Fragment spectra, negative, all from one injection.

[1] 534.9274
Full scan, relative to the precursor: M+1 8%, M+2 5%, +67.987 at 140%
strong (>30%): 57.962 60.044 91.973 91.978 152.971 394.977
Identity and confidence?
Reads as inorganic or metal-containing ion. Eluted at 16.4 min. CE 27.5.

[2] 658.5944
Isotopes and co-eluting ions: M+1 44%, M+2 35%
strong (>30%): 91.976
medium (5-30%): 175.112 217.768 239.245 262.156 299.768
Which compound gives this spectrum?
Tentative formulas, best first: C39H80NO6- (score 0.26, explains 58%). Eluted at 17.3 min. CE 27.5.

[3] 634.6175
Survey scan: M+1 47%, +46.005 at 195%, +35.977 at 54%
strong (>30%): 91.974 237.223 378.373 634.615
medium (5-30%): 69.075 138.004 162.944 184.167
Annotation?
The ion is C41H80NO3-. This scan alone may not settle the call. Eluted at 17.5 min. CE 27.5.

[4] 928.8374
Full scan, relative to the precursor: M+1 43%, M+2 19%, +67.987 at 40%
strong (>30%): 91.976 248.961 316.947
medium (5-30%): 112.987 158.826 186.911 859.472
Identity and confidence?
Likely salt cluster ion: C14H14O28Na13-. Eluted at 20.5 min. CE 27.5.

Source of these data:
Sample origin: Mus musculus
Instrument: Thermo Q Exactive Orbitrap
Study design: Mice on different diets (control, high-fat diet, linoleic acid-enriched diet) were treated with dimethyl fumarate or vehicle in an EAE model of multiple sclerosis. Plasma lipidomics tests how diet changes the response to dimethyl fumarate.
Sample metadata: treatment: vehicle; material: blood plasma; medium: linoleic acid-enriched diet; sample source: Plasma; diet: LA
Study: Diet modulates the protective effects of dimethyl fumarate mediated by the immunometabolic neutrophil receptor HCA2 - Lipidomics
